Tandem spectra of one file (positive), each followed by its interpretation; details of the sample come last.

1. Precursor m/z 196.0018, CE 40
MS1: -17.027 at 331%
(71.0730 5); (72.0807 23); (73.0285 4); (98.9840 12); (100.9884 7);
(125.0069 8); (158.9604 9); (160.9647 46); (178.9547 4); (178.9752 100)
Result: Likely inorganic or metal-containing ion. Retention time: 14.2 min.

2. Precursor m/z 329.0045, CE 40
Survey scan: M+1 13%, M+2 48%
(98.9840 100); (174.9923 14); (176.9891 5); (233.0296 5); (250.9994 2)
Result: Best ion formula, uncertain: C9H19Cl3O4P+. The selected precursor is its M+2 isotope peak. Retention time: 14.4 min.

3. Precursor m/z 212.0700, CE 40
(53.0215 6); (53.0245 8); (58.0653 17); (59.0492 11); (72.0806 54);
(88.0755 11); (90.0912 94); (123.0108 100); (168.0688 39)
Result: By mass alone: 90.0912 C4H12NO+, 88.0755 C4H10NO+, 72.0806 C4H10N+, 59.0492 C3H7O+, 58.0653 C3H8N+. The spectrum may be mixed. Retention time: 14.4 min.

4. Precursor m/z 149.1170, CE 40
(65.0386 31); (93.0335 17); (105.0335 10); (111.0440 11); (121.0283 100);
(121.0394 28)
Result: Best ion formula, uncertain: C7H17O3+. The spectrum may be mixed. Retention time: 14.3 min.

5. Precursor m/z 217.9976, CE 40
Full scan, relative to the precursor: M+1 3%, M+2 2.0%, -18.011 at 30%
(97.0047 1); (98.9840 25); (158.9605 84) [CH5O5P2+]; (176.9710 100) [CH7O6P2+]
Result: Best ion formula, uncertain: C3H10NO6P2+. Retention time: 14.3 min.

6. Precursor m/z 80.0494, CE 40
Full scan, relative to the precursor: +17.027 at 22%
(53.0386 1) [C4H5+]; (66.9954 1); (80.0493 100) [C5H6N+ (precursor)]
Result: Ion formula C5H6N+; adduct and structure open. May be an in-source fragment. Retention time: 14.4 min.

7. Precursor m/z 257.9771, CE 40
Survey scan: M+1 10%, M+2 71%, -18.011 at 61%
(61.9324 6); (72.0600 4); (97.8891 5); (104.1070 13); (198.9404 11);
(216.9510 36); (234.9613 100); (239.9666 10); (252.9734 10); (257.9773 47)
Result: Likely inorganic or metal-containing ion. Retention time: 14.3 min.

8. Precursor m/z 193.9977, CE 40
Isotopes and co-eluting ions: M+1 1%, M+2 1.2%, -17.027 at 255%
(72.0806 7); (98.9840 17); (123.0111 3); (158.9605 58) [CH5O5P2+]; (176.9710 100) [CH7O6P2+]
Result: [M+NH4]+ of CH6O6P2, probably Medronic acid, O=P(O)(O)CP(=O)(O)O. Retention time: 14.5 min.
Structure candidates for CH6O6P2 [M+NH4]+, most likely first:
- Medronic acid, O=P(O)(O)CP(=O)(O)O 0.80
- not listed 0.20

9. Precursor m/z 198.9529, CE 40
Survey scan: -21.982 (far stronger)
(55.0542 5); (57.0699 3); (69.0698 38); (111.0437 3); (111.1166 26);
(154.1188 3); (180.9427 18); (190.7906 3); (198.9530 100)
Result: Ion formula CH6NaO6P2+; adduct and structure open. Retention time: 14.3 min.

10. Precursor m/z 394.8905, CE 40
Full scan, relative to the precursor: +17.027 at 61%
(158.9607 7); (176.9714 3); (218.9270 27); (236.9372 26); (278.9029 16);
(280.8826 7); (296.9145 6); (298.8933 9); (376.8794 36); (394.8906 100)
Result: Likely inorganic or metal-containing ion. Retention time: 14.3 min.

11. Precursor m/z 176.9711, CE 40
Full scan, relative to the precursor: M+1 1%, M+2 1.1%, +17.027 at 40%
(78.9943 2); (97.0048 2); (98.9840 30); (140.9500 1); (149.0232 2);
(158.9606 100) [CH5O5P2+]; (176.9711 48) [CH7O6P2+ (precursor)]
Result: Tentatively Medronic acid, O=P(O)(O)CP(=O)(O)O (CH6O6P2, [M+H]+). Class: Organic phosphonic acids and derivatives. Retention time: 14.3 min.
Structure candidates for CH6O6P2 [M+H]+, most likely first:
- Medronic acid, O=P(O)(O)CP(=O)(O)O 0.51
- not listed 0.49

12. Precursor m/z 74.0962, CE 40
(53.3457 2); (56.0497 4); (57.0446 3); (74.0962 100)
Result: Best ion formula, uncertain: C4H12N+. May be an in-source fragment. The spectrum may be mixed. Retention time: 14.3 min.

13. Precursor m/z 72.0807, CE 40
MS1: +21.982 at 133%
(55.0543 13) [C4H7+]; (64.2830 3); (72.0807 100) [C4H10N+ (precursor)]
Result: Ion formula C4H10N+; adduct and structure open. A better scan would help confirm this. Retention time: 14.3 min.

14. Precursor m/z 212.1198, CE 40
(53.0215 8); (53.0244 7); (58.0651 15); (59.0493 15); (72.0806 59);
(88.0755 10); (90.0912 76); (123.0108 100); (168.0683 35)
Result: By mass alone: 72.0806 C4H10N+, 58.0651 C3H8N+. The spectrum may be mixed. Retention time: 14.3 min.

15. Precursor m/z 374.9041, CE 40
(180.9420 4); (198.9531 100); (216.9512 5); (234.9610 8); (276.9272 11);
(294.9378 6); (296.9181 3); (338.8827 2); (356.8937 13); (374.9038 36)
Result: Likely inorganic or metal-containing ion. The spectrum may be mixed. Retention time: 14.2 min.

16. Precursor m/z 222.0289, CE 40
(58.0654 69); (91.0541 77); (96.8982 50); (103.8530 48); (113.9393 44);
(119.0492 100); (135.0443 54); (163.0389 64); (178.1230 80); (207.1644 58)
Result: Best ion formula, uncertain: C5H14KNO4P+. Another ion of the same compound would help confirm this. Retention time: 14.4 min.

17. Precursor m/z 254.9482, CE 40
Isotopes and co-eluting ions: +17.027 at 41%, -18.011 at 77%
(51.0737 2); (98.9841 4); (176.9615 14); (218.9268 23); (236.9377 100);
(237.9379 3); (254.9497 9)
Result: Likely inorganic or metal-containing ion. Retention time: 14.4 min.

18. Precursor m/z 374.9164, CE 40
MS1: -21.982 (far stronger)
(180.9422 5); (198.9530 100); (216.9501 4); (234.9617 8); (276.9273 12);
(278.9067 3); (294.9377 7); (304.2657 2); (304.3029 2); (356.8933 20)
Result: Likely inorganic or metal-containing ion. Retention time: 14.3 min.

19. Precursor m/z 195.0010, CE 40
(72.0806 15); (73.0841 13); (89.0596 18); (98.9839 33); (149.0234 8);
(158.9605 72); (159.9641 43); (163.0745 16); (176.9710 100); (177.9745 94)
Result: Ion formula CH10NO6P2+; adduct and structure open. The selected precursor is its M+1 isotope peak. The spectrum may be mixed. Retention time: 14.2 min.

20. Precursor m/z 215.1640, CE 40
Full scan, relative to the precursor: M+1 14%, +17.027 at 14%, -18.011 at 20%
(55.0543 10) [C4H7+]; (57.0699 8) [C4H9+]; (69.9237 6); (71.0490 14) [C4H7O+]; (91.0937 8);
(109.1008 16) [C8H13+]; (125.0067 12); (126.0093 7); (127.1117 100) [C8H15O+]
Result: Likely formula C12H22O3 ([M+H]+, ion C12H23O3+). Retention time: 14.3 min.

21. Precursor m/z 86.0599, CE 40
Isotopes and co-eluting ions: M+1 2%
(58.0652 1) [C3H8N+]; (68.0492 1) [C4H6N+]; (69.0334 6) [C4H5O+]; (69.0570 1); (86.0599 100) [C4H8NO+ (precursor)]
Result: [M+H]+ of C4H7NO; a weak lead is 2-Pyrrolidinone, OC1=NCCC1 or something close to it. Retention time: 14.4 min.
Structure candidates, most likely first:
- 2-Pyrrolidinone, OC1=NCCC1 as [M+H]+ 0.33
- gamma-Aminobutyric acid, NCCCC(=O)O as [M+H-H2O]+ 0.05
- not listed 0.62

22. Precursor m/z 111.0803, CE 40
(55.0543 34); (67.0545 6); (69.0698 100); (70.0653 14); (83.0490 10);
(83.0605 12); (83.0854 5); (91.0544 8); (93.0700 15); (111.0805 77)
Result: Mass differences fit C2H2O to 69.0698. By mass alone: 93.0700 C7H9+, 83.0605 C4H7N2+, 83.0490 C5H7O+, 70.0653 C4H8N+, 69.0698 C5H9+, 67.0545 C5H7+, 55.0543 C4H7+. The spectrum may be mixed. Retention time: 14.3 min.

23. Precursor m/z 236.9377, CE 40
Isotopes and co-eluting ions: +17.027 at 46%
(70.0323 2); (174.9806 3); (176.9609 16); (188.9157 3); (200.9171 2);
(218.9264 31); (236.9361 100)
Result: Likely inorganic or metal-containing ion. Retention time: 14.4 min.

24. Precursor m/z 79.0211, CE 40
(52.0570 1); (61.0106 17) [C2H5S+]; (62.0186 4); (62.9900 2) [CH3OS+]; (63.9977 46);
(71.6538 2); (79.0210 100) [C2H7OS+ (precursor)]
Result: Tentatively Dimethyl sulfoxide, C[S+](C)[O-] (C2H6OS, [M+H]+). Retention time: 14.3 min.
Structure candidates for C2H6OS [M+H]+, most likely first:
- Dimethyl sulfoxide, C[S+](C)[O-] 0.65
- not listed 0.35

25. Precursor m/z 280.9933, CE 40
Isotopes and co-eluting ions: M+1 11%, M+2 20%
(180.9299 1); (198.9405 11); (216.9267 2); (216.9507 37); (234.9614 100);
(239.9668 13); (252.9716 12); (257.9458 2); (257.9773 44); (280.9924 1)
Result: Likely inorganic or metal-containing ion. Retention time: 14.1 min.

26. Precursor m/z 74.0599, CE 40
(56.0496 4) [C3H6N+]; (57.0336 1) [C3H5O+]; (74.0599 100) [C3H8NO+ (precursor)]
Result: Ion formula C3H8NO+; adduct and structure open. May be an in-source fragment. The spectrum may be mixed. Retention time: 14.3 min.

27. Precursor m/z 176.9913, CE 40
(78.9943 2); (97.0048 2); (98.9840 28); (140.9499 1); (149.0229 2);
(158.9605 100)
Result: Likely inorganic or metal-containing ion. The spectrum may be mixed. Retention time: 14.4 min.

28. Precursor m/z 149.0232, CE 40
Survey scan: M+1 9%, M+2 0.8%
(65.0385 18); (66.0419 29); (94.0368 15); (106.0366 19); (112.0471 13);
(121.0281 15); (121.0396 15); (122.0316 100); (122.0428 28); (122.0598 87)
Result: Best ion formula, uncertain: C8H5O3+. Much of the strong signal is not assigned to this ion. Retention time: 14.1 min.

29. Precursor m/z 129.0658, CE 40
(55.0545 22) [C4H7+]; (60.0446 11) [C2H6NO+]; (69.0700 28); (71.0493 13) [C4H7O+]; (83.0604 12) [C4H7N2+];
(83.0855 39); (84.0443 100) [C4H6NO+]; (111.0802 18); (116.9717 11); (129.0667 24) [C5H9N2O2+ (precursor)]
Result: [M+H-H2O]+ of C5H10N2O3; a weak lead is Glutamine, NC(=O)CCC(N)C(=O)O or something close to it. The spectrum may be mixed. Retention time: 14.4 min.
Structure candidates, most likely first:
- Glutamine, NC(=O)CCC(N)C(=O)O as [M+H-H2O]+ 0.24
- pyroglutamine, NC1CCC(=O)NC1=O as [M+H]+ 0.09
- not listed 0.67

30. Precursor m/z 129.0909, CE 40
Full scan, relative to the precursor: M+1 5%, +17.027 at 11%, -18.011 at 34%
(55.0544 34) [C4H7+]; (59.0494 16) [C3H7O+]; (69.0699 78) [C5H9+]; (71.0490 19) [C4H7O+]; (83.0602 14);
(83.0855 77) [C6H11+]; (84.0443 100); (111.0805 33) [C7H11O+]; (112.0757 15); (129.0908 24) [C7H13O2+ (precursor)]
Result: Likely formula C7H12O2 ([M+H]+, ion C7H13O2+). Retention time: 14.4 min.

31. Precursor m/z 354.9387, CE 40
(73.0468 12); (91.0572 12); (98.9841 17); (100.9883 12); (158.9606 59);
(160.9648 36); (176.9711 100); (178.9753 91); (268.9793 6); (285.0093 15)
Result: Likely inorganic or metal-containing ion. Retention time: 14.3 min.

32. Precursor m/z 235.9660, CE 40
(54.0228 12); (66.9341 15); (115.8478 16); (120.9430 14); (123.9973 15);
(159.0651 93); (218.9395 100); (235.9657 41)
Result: Likely inorganic or metal-containing ion. A better scan would help confirm this. The spectrum may be mixed. Retention time: 14.3 min.

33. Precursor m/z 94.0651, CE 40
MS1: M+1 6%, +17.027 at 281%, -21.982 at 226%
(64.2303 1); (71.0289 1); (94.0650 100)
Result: Best ion formula, uncertain: C6H8N+. Another ion of the same compound would help confirm this. Retention time: 14.4 min.

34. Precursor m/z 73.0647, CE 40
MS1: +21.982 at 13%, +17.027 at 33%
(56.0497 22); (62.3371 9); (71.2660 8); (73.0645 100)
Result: Ion formula C4H9O+; adduct and structure open. A better scan would help confirm this. Retention time: 14.3 min.

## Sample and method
Mass spectrometer: Thermo Q Exactive HF-X Orbitrap
Run type: pooled QC
Method: data-dependent MS/MS, positive mode
Sample: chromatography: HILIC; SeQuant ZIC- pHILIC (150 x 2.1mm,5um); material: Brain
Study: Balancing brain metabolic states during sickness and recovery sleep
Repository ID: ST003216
